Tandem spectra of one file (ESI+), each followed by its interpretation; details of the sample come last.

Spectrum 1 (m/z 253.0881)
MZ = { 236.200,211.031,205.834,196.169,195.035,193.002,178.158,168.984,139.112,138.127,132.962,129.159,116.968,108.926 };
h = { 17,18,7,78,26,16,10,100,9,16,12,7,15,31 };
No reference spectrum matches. No confident formula. By mass alone: 139.112 C9H15O+. Observed at 41.8 min.

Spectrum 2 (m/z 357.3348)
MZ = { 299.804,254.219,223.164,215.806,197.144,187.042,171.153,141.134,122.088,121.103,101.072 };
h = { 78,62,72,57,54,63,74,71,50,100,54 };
Tentative composition C22H45O3+. This ion alone may not settle the call. Observed at 40.6 min.

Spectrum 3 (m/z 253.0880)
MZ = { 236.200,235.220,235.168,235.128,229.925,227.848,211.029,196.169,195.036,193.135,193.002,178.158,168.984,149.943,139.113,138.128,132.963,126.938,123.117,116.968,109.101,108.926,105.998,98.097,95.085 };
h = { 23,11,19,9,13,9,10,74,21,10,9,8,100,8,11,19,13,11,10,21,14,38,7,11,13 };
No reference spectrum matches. No confident formula. By mass alone: 123.117 C9H15+, 109.101 C8H13+, 95.085 C7H11+. Observed at 40.2 min.

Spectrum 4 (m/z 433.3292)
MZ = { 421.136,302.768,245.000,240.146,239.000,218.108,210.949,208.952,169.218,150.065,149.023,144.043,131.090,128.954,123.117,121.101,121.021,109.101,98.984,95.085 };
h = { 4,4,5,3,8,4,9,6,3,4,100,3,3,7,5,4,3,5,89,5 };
Tentative composition C27H45O4+. (p = 0.58). Observed at 40.2 min.
Chance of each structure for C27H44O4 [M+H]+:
  0.16 2-O-decyl 1-O-nonyl benzene-1,2-dicarboxylate, CCCCCCCCCCOC(=O)c1ccccc1C(=O)OCCCCCCCCC
  0.84 other
Annotated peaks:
  149.023 C8H5O3+
  123.117 C9H15+
  109.101 C8H13+
  95.085 C7H11+

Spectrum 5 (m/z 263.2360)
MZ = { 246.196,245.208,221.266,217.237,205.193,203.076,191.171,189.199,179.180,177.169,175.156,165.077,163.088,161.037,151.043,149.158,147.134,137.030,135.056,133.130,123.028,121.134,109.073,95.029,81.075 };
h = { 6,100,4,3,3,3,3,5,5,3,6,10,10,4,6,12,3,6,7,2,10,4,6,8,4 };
Ion formula C18H31O+; adduct and structure open. A better scan would help confirm this. Much of the strong signal is not assigned to this ion. Observed at 40.3 min.

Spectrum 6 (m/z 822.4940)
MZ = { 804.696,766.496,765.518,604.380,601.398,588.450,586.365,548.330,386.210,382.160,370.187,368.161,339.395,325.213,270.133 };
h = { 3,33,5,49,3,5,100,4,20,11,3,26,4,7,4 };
Tentative composition C44H72NO13+. A better scan would help confirm this. Observed at 42.6 min.

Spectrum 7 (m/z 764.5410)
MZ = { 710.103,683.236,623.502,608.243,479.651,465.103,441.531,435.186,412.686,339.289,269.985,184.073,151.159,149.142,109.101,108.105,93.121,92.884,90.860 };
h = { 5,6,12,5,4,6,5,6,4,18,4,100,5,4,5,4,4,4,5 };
A weak lead: PS 34:0, C40H78NO10P, [M+H]+. A better scan would help confirm this. (p = 0.64). Observed at 41.8 min.
Annotated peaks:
  623.502 C34H72O7P+
  339.289 C21H39O3+
  184.073 C5H15NO4P+
  109.101 C8H13+

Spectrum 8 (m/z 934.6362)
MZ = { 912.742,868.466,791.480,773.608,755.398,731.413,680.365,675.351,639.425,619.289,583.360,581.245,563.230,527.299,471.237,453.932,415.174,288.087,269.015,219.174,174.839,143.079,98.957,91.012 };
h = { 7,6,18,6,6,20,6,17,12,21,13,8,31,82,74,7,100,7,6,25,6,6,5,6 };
Tentatively CC(C)(C)c1cc(CCC(=O)OCC(CO)(COC(=O)CCc2cc(C(C)(C)C)c(O)c(C(C)(C)C)c2)COC(=O)CCc2cc(C(C)(C)C)c(O)c(C(C)(C)C)c2)cc(C(C)(C)C)c1O (C56H84O10, [M+NH4]+). (p = 0.68). Observed at 41.0 min.
Chance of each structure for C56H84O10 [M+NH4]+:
  0.68 CC(C)(C)c1cc(CCC(=O)OCC(CO)(COC(=O)CCc2cc(C(C)(C)C)c(O)c(C(C)(C)C)c2)COC(=O)CCc2cc(C(C)(C)C)c(O)c(C(C)(C)C)c2)cc(C(C)(C)C)c1O
  0.32 other
Annotated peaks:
  773.608 C51H81O5+
  639.425 C39H59O7+
  583.360 C35H51O7+
  527.299 C31H43O7+
  471.237 C27H35O7+
  415.174 C23H27O7+
  288.087 C15H14NO5+
  219.174 C15H23O+

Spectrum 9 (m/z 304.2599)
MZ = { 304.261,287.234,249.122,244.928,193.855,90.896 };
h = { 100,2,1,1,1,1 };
Ion formula C18H35NNaO+; adduct and structure open. This ion alone may not settle the call. Observed at 41.5 min.

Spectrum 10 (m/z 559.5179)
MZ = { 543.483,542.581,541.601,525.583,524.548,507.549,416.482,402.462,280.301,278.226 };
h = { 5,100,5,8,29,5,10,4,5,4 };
Reads as inorganic or metal-containing ion. (p = 0.80). Observed at 39.5 min.

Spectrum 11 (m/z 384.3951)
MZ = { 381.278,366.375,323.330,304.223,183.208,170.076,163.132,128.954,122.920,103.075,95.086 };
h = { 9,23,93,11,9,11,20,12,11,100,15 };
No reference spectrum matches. No confident formula. By mass alone: 163.132 C8H19O3+, 95.086 C7H11+. Observed at 40.5 min.

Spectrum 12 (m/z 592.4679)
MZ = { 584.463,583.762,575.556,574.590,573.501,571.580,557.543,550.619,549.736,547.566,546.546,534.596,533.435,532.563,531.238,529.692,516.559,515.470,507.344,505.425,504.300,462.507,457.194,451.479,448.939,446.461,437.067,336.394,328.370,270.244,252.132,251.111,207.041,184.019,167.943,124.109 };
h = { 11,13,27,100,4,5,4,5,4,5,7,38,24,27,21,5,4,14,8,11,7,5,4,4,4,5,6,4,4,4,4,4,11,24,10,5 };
Ion formula C32H67NO6P+; adduct and structure open. A better scan would help confirm this. Observed at 41.0 min.

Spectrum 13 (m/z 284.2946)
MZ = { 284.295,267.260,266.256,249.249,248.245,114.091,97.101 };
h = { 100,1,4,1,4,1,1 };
Tentative composition C18H38NO+. Observed at 40.7 min.

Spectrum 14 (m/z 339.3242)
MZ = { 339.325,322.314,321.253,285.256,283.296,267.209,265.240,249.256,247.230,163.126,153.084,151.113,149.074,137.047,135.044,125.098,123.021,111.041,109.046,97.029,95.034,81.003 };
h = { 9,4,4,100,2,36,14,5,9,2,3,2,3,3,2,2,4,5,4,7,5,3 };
Tentative composition C22H43O2+. Much of the strong signal is not assigned to this ion. Observed at 40.6 min.

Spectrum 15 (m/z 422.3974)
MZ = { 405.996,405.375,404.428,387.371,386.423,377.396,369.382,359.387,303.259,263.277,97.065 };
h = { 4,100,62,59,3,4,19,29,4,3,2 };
Tentative composition C27H52NO2+. A better scan would help confirm this. Much of the strong signal is not assigned to this ion. Observed at 41.5 min.

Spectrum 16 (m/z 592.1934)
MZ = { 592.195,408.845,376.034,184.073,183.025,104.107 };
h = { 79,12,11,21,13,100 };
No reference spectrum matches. Ranked ion formulas (unconfirmed): C27H34N3O10S+ (score 0.09, explains 86%). By mass alone: 104.107 C5H14NO+. Observed at 40.0 min.

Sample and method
Organism or sample type: Homo sapiens
MS platform: LTQ Orbitrap Velos
Sample metadata: method: lipidomics, positive mode; material: Calu-3 2B4 cells; treatment: MERS-CoV delta4b mutant infection; time: 3 hours
Project: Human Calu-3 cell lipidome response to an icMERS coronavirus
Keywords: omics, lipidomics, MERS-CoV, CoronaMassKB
